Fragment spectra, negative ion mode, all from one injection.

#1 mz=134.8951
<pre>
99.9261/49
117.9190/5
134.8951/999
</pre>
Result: Reads as inorganic or metal-containing ion. A better scan would help confirm this. RT = 10.6 min Energy setting: 40.

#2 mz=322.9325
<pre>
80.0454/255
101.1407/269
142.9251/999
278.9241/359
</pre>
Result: Reads as inorganic or metal-containing ion. RT = 10.6 min Energy setting: 40.

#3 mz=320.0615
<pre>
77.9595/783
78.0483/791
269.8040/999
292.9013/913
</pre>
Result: Reads as inorganic or metal-containing ion. RT = 10.7 min Energy setting: 40.

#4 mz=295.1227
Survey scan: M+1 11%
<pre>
69.9695/153
80.9655/999 HO3S-
89.9925/158
213.1492/246
295.1230/682 C12H23O6S- (precursor)
</pre>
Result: Ion formula probably C12H23O6S-. RT = 10.8 min Energy setting: 40.

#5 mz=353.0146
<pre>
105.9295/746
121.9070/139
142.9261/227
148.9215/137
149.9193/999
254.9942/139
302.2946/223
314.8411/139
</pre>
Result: Reads as inorganic or metal-containing ion. RT = 10.8 min Energy setting: 40.

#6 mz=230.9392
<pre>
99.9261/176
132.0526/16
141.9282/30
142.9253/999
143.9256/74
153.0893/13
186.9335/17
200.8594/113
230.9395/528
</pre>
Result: Reads as inorganic or metal-containing ion. The spectrum may be mixed. RT = 10.8 min Energy setting: 40.

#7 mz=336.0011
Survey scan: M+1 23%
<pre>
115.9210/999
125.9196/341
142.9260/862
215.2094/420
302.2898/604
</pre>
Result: Reads as inorganic or metal-containing ion. RT = 10.8 min Energy setting: 40.

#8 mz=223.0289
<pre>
74.9907/147 C2H3OS-
93.0017/57 C2H5O2S-
99.9260/40
149.0094/67 C4H5O6-
206.9969/54 C6H7O6S-
223.0291/999 C7H11O6S- (precursor)
</pre>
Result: Ion formula probably C7H11O6S-. A better scan would help confirm this. RT = 10.9 min Energy setting: 40.

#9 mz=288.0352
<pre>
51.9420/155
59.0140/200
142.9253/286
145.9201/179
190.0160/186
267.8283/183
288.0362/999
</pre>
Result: Reads as inorganic or metal-containing ion. RT = 10.9 min Energy setting: 40.

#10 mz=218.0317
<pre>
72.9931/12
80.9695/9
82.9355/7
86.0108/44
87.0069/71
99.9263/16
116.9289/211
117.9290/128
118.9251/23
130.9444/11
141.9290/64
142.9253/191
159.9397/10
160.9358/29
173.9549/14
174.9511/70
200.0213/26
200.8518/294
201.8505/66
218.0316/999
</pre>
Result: Reads as inorganic or metal-containing ion. RT = 11.0 min Energy setting: 40.

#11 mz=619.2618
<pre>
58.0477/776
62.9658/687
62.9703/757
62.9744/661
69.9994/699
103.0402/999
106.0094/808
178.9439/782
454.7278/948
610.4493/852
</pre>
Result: Ion formula probably C28H43O15-. A better scan would help confirm this. Much of the strong signal is not assigned to this ion. RT = 11.1 min Energy setting: 40.

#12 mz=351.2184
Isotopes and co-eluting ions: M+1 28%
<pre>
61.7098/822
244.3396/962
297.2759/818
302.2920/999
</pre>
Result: Ion formula C20H31O5-; adduct and structure open. A better scan would help confirm this. Much of the strong signal is not assigned to this ion. RT = 11.2 min Energy setting: 40.

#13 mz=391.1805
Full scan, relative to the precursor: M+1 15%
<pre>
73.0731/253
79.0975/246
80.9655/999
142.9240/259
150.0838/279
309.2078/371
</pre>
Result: Formula candidates: C18H31O7S- (44% of fragment height). RT = 11.2 min Energy setting: 40.

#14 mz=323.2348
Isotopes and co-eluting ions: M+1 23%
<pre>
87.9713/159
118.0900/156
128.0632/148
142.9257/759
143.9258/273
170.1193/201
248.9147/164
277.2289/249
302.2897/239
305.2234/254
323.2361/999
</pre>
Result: Precursor loses H2O to 305.2234, CH2O2 to 277.2289. RT = 11.3 min Energy setting: 40.

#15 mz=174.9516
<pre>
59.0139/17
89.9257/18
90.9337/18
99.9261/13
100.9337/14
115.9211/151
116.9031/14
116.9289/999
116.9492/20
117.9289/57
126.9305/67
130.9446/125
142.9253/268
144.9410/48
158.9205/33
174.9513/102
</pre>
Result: Reads as inorganic or metal-containing ion. RT = 11.3 min Energy setting: 40.

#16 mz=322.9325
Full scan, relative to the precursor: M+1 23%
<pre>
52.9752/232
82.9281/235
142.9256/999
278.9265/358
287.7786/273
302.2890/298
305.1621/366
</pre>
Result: Reads as inorganic or metal-containing ion. RT = 11.4 min Energy setting: 40.

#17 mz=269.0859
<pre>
53.9534/54
80.9746/47
93.0357/58 C6H5O-
178.8161/59
183.9805/54
205.1235/328 C13H17O2-
207.1761/68
269.0864/999 C13H17O4S- (precursor)
</pre>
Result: Ion formula probably C13H17O4S-. A better scan would help confirm this. The spectrum may be mixed. RT = 11.5 min Energy setting: 40.

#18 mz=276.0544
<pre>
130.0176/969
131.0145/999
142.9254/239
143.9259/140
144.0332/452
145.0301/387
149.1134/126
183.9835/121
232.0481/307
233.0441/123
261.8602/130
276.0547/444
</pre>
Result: Unassigned. RT = 11.7 min Energy setting: 40.

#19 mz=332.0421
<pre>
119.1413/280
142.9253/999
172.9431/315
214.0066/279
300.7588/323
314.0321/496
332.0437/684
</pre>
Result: Reads as inorganic or metal-containing ion. A better scan would help confirm this. RT = 11.7 min Energy setting: 40.

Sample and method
Source: Mus musculus
Instrument: Thermo Q Exactive HF hybrid Orbitrap
Study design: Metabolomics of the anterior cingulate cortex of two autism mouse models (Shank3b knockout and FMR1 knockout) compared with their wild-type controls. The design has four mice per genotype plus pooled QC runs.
Genotype: FMR1 knockout
Material: anterior cingulate cortex
Sample: chromatography: Reversed phase; Thermo Hypersil GOLD aQ (100 x 2.1mm,1.9um)
Dataset: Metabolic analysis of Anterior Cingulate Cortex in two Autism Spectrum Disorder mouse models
